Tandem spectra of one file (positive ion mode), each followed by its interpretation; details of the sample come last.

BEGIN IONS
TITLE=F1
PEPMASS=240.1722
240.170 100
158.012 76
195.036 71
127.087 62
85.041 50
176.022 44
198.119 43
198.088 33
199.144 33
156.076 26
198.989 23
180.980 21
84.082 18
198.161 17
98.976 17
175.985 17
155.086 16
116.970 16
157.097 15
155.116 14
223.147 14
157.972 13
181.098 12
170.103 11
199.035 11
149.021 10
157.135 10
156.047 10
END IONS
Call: Neutral losses: NH3 to 223.147, C2H2O to 198.161, C3H9N to 181.098. By mass alone: 127.087 C6H11N2O+. RT = 14 s

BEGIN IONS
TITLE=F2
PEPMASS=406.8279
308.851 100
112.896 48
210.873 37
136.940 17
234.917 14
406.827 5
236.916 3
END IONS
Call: Likely inorganic or metal-containing ion. Estimated probability 0.80. RT = 25 s

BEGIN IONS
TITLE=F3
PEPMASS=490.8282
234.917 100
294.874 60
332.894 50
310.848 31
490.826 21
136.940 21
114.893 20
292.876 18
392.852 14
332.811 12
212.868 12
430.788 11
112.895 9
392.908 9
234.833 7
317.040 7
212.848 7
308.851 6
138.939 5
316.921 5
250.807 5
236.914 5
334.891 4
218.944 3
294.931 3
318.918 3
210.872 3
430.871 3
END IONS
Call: Likely inorganic or metal-containing ion. Estimated probability 0.80. RT = 25 s

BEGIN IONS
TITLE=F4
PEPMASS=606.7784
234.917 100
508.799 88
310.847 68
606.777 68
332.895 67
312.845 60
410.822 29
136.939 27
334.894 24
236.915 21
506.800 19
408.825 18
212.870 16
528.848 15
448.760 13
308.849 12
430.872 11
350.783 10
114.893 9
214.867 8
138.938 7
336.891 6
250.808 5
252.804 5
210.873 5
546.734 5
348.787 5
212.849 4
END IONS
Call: Likely inorganic or metal-containing ion. Estimated probability 0.80. RT = 25 s

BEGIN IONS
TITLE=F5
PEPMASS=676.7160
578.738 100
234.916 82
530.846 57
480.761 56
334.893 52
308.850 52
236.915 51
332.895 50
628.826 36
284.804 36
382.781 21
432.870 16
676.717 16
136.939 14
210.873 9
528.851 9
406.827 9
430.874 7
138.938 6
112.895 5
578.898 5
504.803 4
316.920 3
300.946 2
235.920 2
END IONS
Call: Likely inorganic or metal-containing ion. Estimated probability 0.80. RT = 26 s

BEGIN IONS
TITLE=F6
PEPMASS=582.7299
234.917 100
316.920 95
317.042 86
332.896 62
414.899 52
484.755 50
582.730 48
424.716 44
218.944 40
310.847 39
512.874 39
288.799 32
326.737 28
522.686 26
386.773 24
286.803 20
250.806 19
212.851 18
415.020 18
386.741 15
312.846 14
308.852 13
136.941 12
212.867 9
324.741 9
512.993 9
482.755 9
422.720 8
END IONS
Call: Likely inorganic or metal-containing ion. Estimated probability 0.65. RT = 28 s

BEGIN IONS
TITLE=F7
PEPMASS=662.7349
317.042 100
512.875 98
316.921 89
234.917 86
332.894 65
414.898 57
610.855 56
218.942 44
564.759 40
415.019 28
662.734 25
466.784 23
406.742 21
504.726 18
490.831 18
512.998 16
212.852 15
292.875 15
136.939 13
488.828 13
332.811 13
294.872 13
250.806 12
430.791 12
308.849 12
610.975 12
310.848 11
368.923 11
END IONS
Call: Likely inorganic or metal-containing ion. Estimated probability 0.80. RT = 28 s

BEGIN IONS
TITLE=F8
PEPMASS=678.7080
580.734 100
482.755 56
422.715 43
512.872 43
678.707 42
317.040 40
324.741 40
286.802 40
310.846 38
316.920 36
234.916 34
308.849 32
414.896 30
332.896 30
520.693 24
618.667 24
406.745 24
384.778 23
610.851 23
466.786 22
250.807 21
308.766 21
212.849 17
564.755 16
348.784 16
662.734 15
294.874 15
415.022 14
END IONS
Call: Likely inorganic or metal-containing ion. Estimated probability 0.65. RT = 28 s

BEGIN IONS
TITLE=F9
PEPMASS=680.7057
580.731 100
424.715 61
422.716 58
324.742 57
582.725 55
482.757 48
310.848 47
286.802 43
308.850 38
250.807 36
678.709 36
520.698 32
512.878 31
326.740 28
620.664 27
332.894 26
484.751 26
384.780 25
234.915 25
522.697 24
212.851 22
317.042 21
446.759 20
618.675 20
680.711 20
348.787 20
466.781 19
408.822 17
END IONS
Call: Likely inorganic or metal-containing ion. Estimated probability 0.65. RT = 28 s

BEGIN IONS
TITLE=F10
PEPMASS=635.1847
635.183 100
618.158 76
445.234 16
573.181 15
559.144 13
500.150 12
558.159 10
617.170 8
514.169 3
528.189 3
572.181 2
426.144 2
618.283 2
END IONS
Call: Ranked ion formulas (unconfirmed): C25H33F2N4O11S+ (score 0.14, explains 85%). Neutral losses: NH3 to 618.158. RT = 34 s

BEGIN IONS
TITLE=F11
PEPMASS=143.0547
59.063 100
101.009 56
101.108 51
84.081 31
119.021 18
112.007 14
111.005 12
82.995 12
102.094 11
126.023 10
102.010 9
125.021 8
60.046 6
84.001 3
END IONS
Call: No annotation. RT = 40 s

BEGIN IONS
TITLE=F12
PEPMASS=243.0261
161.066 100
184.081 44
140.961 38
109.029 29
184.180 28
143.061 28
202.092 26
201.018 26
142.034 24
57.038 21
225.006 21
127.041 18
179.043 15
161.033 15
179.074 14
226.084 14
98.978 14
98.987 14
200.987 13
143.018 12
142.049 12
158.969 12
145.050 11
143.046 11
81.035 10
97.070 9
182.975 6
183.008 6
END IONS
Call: Best ion formula, uncertain: C6H12O8P+. Some main peaks are unassigned, so the spectrum may be mixed. RT = 40 s

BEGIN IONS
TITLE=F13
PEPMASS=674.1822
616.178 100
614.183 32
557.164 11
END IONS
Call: Ranked ion formulas (unconfirmed): C42H28NO8+ (score 0.12, explains 94%). RT = 44 s

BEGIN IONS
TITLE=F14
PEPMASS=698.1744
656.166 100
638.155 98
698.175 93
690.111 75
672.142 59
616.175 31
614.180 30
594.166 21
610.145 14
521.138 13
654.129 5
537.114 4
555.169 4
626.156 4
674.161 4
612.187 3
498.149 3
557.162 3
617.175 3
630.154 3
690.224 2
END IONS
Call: Neutral losses: C2H2O to 656.166, C2H4O2 to 638.155. RT = 46 s

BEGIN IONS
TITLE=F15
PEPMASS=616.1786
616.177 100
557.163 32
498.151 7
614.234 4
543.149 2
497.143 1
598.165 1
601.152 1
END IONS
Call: Ranked ion formulas (unconfirmed): C28H30N3O13+ (score 0.24, explains 83%). RT = 53 s

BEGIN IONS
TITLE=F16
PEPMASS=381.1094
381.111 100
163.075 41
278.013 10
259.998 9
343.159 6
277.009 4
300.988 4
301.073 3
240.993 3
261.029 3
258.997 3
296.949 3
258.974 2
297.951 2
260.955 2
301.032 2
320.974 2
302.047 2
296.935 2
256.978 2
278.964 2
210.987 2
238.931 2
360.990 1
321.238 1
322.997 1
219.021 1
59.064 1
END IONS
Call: Ranked ion formulas (unconfirmed): C15H20F3N2O4S+ (score 0.96, explains 41%). Top candidate: [M+H]+ of C15H19F3N2O4S. Assuming C15H20F3N2O4S+: main product ions: 302.047 C13H11F3NO2S+, 301.073 C11H16F3O4S+, 277.009 C9H7F2N2O4S+, 261.029 C13H7F2N2S+, 210.987 C6H5F2O4S+, 163.075 C10H11O2+. RT = 60 s

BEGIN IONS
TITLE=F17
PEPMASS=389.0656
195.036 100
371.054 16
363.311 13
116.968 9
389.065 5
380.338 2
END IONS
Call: The ion at 195.036 would be the monomer if this is a proton-bound dimer. Neutral losses: H2O to 371.054. RT = 93 s

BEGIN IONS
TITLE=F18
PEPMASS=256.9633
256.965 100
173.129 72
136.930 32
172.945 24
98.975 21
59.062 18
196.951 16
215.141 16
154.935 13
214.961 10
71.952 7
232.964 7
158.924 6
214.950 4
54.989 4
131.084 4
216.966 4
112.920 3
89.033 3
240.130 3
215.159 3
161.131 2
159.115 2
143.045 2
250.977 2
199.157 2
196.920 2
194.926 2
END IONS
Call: Likely inorganic or metal-containing ion. Estimated probability 0.80. RT = 95 s

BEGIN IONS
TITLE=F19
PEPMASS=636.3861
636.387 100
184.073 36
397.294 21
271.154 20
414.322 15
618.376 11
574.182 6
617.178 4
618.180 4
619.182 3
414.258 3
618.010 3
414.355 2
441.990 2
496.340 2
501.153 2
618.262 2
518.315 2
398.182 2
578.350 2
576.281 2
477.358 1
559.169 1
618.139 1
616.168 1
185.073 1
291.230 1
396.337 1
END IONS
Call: Ranked ion formulas (unconfirmed): C33H54N3O9+ (score 0.40, explains 61%); C36H55NNaO7+ (score 0.36, explains 61%). Neutral losses: H2O to 618.376. RT = 96 s

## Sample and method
Sample origin: Rattus norvegicus
Study design: Rats received bilateral rotator cuff tears of the supraspinatus muscle. Muscle lipidomes were profiled at 0, 10, 30 and 60 days after surgery to follow changes over time.
Preparation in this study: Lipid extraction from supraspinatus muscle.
Material: supraspinatus muscle
Setting: right shoulder
Health: rotator cuff tear
Time: 30 days after surgery
Data set: Metabolomics Workbench ST000666 - GNPS - Rat Rotator Cuff Lipidomics
